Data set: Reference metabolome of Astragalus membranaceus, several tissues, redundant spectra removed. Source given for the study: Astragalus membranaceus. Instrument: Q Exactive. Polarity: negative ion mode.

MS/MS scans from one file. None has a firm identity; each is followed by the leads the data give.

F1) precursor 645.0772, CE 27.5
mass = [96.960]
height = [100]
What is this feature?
Likely inorganic or metal-containing ion. (p = 0.65)

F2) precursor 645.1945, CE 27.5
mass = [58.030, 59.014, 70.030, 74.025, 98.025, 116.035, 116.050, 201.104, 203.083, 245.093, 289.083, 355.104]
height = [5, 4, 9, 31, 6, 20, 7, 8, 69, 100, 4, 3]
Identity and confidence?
By mass alone: 116.050 C8H6N-, 116.035 C4H6NO3-, 98.025 C4H4NO2-, 74.025 C2H4NO2-, 70.030 C3H4NO-, 58.030 C2H4NO-. Often a marker: 74.025 (glycinate); isomers are possible. Formula candidates: C30H33N2O14- (96% of fragment height).

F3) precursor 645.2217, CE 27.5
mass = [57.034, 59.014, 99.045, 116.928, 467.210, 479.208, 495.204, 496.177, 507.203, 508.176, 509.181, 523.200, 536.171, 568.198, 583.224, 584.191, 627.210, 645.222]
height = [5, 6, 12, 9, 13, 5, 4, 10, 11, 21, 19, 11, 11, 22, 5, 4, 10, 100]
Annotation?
By mass alone: 99.045 C5H7O2-, 59.014 C2H3O2-, 57.034 C3H5O-. Formula candidates: C33H33N4O10- (85% of fragment height).

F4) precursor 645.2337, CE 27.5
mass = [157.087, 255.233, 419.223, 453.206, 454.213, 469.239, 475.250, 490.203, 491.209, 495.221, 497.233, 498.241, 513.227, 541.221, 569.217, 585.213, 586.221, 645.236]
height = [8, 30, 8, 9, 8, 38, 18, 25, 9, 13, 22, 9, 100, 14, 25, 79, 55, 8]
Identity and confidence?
Mass differences fit C2H4O2 to 585.213. By mass alone: 157.087 C8H13O3-.

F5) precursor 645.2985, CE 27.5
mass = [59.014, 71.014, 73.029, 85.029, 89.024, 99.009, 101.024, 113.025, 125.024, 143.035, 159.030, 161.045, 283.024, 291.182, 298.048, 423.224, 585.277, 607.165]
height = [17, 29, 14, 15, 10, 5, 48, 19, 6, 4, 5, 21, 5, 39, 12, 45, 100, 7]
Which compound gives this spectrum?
Formula candidates: C27H49O17- (94% of fragment height); C28H45N4O13- (97% of fragment height). Under C27H49O17-: fragments: 585.277 C25H45O15-, 423.224 C19H35O10-, 291.182 C14H27O6-, 161.045 C6H9O5-, 159.030 C6H7O5-, 143.035 C6H7O4-, 125.024 C6H5O3-, 113.025 C5H5O3-, 101.024 C4H5O3-, 99.009 C4H3O3-, 89.024 C3H5O3-, 85.029 C4H5O2-, 73.029 C3H5O2-, 71.014 C3H3O2-, 59.014 C2H3O2-.

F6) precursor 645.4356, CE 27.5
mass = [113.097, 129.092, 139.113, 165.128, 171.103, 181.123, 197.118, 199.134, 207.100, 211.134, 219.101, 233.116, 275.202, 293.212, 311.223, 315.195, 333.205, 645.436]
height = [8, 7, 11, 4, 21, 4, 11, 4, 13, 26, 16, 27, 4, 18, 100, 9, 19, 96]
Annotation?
By mass alone: 171.103 C9H15O3-, 139.113 C9H15O-, 129.092 C7H13O2-, 113.097 C7H13O-.

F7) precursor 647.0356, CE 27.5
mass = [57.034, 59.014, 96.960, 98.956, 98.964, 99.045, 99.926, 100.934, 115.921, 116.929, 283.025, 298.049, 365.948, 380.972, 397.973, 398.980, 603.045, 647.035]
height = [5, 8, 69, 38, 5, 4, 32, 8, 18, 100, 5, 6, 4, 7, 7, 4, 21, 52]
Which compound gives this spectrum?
Likely inorganic or metal-containing ion. (p = 0.65)

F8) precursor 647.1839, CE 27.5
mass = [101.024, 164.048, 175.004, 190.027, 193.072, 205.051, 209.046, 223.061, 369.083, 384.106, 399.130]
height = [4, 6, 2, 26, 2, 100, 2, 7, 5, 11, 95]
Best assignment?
Formula candidates: C27H35O18- (94% of fragment height). If right, neutral C27H36O18, [M-H]-. Under C27H35O18-: main product ions: 399.130 C18H23O10-, 369.083 C16H17O10-, 223.061 C11H11O5-, 205.051 C11H9O4-, 101.024 C4H5O3-.

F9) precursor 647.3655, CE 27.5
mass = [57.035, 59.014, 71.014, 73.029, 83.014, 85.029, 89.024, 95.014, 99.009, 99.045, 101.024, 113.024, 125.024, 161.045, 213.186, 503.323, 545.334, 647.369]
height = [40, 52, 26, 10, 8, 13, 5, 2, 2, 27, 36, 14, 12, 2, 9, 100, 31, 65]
label = ["C3H5O-", "C2H3O2-", "C3H3O2-", "C3H5O2-", "C4H3O2-", "C4H5O2-", "C3H5O3-", "", "", "C5H7O2-", "C4H5O3-", "C5H5O3-", "C6H5O3-", "", "C13H25O2-", "C26H47O9- (C6H8O4 lost)", "C28H49O10- (C4H6O3 lost)", "C32H55O13- precursor"]
What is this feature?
Tentative composition C32H55O13-. (p = 0.51)

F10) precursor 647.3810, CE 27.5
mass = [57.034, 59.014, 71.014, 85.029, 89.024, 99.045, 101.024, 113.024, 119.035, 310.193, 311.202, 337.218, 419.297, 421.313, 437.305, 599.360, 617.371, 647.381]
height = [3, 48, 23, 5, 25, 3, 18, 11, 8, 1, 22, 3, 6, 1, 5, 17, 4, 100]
label = ["C3H5O-", "C2H3O2-", "C3H3O2-", "C4H5O2-", "C3H5O3-", "C5H7O2-", "C4H5O3-", "C5H5O3-", "C4H7O4-", "", "C21H27O2-", "C23H29O2-", "C29H39O2-", "", "", "C35H51O8- (CH4O2 lost)", "C35H53O9- (CH2O lost)", "C36H55O10- precursor"]
What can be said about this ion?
C36H55O10-; most likely C36H56O10 as [M-H]-. No structure assigned. (p = 0.90)

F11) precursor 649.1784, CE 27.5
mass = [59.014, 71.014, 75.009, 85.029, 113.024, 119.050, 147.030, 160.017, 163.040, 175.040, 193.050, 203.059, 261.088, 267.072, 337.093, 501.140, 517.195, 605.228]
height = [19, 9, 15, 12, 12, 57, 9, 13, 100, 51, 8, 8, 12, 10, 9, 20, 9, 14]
label = ["C2H3O2-", "C3H3O2-", "C2H3O3-", "C4H5O2-", "C5H5O3-", "C8H7O-", "C5H7O5-", "", "C9H7O3-", "C10H7O3-", "C10H9O4-", "", "", "C9H15O9-", "C16H17O8-", "C25H25O11- (C5H8O5 lost)", "", ""]
Which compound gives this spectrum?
Tentative composition C30H33O16-. (p = 0.82)

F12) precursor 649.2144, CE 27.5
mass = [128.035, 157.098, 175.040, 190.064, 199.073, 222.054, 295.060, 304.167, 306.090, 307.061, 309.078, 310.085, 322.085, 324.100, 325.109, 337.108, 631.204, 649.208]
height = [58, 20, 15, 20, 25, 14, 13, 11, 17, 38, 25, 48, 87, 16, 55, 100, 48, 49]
label = ["", "", "C10H7O3-", "C11H10O3-•", "", "C11H10O5-•", "", "", "C19H14O4-•", "C18H11O5-", "C18H13O5-", "C18H14O5-•", "C19H14O5-•", "C19H16O5-•", "C19H17O5-", "C20H17O5-", "C31H35O14- (H2O lost)", "C31H37O15- precursor"]
What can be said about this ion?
Tentative composition C31H37O15-. (p = 0.70)

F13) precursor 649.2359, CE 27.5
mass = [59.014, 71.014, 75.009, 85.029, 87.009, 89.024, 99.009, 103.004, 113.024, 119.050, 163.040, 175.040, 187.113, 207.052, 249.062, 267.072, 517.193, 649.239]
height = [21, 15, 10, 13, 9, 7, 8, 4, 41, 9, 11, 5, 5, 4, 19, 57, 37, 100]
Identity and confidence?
Mass differences fit C5H8O4 to 517.193. Formula candidates: C28H41O17- (100% of fragment height). Under C28H41O17-: main product ions: 517.193 C23H33O13-, 267.072 C9H15O9-, 249.062 C9H13O8-, 207.052 C7H11O7-, 187.113 C13H15O-, 175.040 C10H7O3-, 163.040 C9H7O3-, 119.050 C8H7O-, 113.024 C5H5O3-, 103.004 C3H3O4-, 99.009 C4H3O3-, 89.024 C3H5O3-, 87.009 C3H3O3-, 85.029 C4H5O2-, 75.009 C2H3O3-, 71.014 C3H3O2-, 59.014 C2H3O2-.

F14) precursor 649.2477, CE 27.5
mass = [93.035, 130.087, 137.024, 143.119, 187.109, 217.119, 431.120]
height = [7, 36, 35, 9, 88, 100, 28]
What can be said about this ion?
By mass alone: 143.119 C7H15N2O-, 130.087 C6H12NO2-, 93.035 C6H5O-. Formula candidates: C27H41N2O16- (92% of fragment height).

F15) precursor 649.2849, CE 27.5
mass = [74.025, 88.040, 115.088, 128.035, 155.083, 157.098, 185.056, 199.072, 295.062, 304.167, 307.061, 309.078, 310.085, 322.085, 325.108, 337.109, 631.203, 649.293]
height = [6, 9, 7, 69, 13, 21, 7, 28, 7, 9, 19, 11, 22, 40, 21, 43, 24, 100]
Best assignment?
By mass alone: 155.083 C7H11N2O2-, 128.035 C5H6NO3-, 115.088 C5H11N2O-, 88.040 C3H6NO2-, 74.025 C2H4NO2-.

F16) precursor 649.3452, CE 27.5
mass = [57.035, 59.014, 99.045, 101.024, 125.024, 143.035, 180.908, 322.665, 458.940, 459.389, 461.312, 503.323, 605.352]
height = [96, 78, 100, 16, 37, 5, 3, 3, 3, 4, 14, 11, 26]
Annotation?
Formula candidates: C31H53O14- (80% of fragment height). Under C31H53O14-: assigned ions: 503.323 C26H47O9-, 461.312 C24H45O8-, 143.035 C6H7O4-, 125.024 C6H5O3-, 101.024 C4H5O3-, 99.045 C5H7O2-, 59.014 C2H3O2-, 57.035 C3H5O-.

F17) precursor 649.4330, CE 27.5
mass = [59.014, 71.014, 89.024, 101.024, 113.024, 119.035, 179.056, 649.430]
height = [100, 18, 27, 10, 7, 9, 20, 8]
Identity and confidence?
Formula candidates: C37H61O9- (90% of fragment height). If right, neutral C37H62O9, [M-H]-. Under C37H61O9-: fragments: 179.056 C6H11O6-, 119.035 C4H7O4-, 113.024 C5H5O3-, 101.024 C4H5O3-, 89.024 C3H5O3-, 71.014 C3H3O2-, 59.014 C2H3O2-.

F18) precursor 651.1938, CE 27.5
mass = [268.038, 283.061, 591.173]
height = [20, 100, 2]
label = ["C15H8O5-•", "C16H11O5-", ""]
Best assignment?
Tentative composition C30H35O16-. (p = 0.83)

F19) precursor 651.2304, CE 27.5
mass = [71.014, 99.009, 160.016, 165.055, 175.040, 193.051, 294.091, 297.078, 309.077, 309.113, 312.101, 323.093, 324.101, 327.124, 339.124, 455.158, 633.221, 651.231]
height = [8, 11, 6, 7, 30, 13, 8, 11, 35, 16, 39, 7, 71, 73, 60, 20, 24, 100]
label = ["C3H3O2-", "C4H3O3-", "", "C9H9O3-", "C10H7O3-", "C10H9O4-", "C18H14O4-•", "C17H13O5-", "C18H13O5-", "C19H17O4-", "C18H16O5-•", "C19H15O5-", "C19H16O5-•", "C19H19O5-", "C20H19O5-", "C21H27O11- (C10H12O4 lost)", "C31H37O14- (H2O lost)", "C31H39O15- precursor"]
Which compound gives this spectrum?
Tentatively COc1cc(C2Oc3c(OC)cc(C=CCOC4OC(CO)C(O)C(O)C4OC4OCC(O)(CO)C4O)cc3C2CO)ccc1O or a related isomer (C31H40O15, [M-H]-). (p = 0.52).
Candidates for C31H40O15 [M-H]-, with the chance of each: COc1cc(C2Oc3c(OC)cc(C=CCO)cc3C2CO)ccc1OC1OC(CO)C(O)C(O)C1OC1OCC(O)(CO)C1O, p=24% | COc1cc(C2Oc3c(OC)cc(C=CCOC4OC(CO)C(O)C(O)C4OC4OCC(O)(CO)C4O)cc3C2CO)ccc1O, p=8% | none of these, p=68%

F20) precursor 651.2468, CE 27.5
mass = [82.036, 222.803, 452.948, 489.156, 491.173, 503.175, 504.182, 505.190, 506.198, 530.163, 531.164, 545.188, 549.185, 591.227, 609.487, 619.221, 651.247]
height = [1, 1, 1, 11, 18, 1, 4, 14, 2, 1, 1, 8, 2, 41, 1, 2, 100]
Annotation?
Mass differences fit C2H4O2 to 591.227, C6H10O4 to 505.190.

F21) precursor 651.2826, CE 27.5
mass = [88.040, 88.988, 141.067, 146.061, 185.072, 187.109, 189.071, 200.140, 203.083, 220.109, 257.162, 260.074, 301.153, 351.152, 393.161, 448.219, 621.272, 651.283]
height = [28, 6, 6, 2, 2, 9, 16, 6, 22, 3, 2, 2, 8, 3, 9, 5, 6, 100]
label = ["C3H6NO2-", "C2HO4-", "C6H9N2O2-", "C9H8NO-", "C11H9N2O-", "C8H15N2O3-", "C15H9-", "C9H18N3O2-", "C11H11N2O2-", "C11H14N3O2-", "C11H21N4O3-", "", "C12H21N4O5-", "", "C26H21N2O2-", "C35H28-•", "C36H37N4O6- (CH2O lost)", "C37H39N4O7- precursor"]
What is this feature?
Tentative composition C37H39N4O7-. (p = 0.67)

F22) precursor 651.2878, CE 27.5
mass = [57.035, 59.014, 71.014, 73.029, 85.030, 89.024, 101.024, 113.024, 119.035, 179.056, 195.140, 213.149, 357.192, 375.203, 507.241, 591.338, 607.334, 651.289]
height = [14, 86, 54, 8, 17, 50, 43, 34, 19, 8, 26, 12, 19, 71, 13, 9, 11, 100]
label = ["C3H5O-", "C2H3O2-", "C3H3O2-", "C3H5O2-", "C4H5O2-", "C3H5O3-", "C4H5O3-", "C5H5O3-", "C4H7O4-", "C6H11O6-", "C12H19O2-", "C12H21O3-", "C18H29O7-", "C18H31O8-", "", "", "", "C29H47O16- precursor"]
Best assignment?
Tentative composition C29H47O16-. (p = 0.83)

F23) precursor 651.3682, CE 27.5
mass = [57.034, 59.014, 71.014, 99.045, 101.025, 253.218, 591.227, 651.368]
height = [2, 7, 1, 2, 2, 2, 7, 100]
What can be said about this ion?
By mass alone: 101.025 C4H5O3-, 71.014 C3H3O2-, 59.014 C2H3O2-, 57.034 C3H5O-.

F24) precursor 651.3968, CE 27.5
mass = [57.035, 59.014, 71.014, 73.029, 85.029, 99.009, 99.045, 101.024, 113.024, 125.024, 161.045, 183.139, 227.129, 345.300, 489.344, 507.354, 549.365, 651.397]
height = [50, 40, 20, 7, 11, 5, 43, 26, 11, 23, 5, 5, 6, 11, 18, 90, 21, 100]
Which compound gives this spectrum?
Mass differences fit C6H10O5 to 489.344. Formula candidates: C32H59O13- (96% of fragment height). Under C32H59O13-: assigned ions: 549.365 C28H53O10-, 507.354 C26H51O9-, 489.344 C26H49O8-, 227.129 C12H19O4-, 183.139 C11H19O2-, 161.045 C6H9O5-, 125.024 C6H5O3-, 113.024 C5H5O3-, 101.024 C4H5O3-, 99.045 C5H7O2-, 99.009 C4H3O3-, 85.029 C4H5O2-, 73.029 C3H5O2-, 71.014 C3H3O2-, 59.014 C2H3O2-, 57.035 C3H5O-.

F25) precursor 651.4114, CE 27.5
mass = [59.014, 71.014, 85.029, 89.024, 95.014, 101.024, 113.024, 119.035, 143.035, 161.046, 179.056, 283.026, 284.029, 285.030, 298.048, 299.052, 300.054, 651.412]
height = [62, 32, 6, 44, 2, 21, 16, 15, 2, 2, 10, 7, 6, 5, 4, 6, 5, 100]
label = ["C2H3O2-", "C3H3O2-", "C4H5O2-", "C3H5O3-", "", "C4H5O3-", "C5H5O3-", "C4H7O4-", "", "", "C6H11O6-", "", "", "", "", "", "", "C36H59O10- precursor"]
Which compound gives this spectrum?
C36H59O10-; most likely C36H60O10 as [M-H]-. No structure assigned. (p = 0.84)
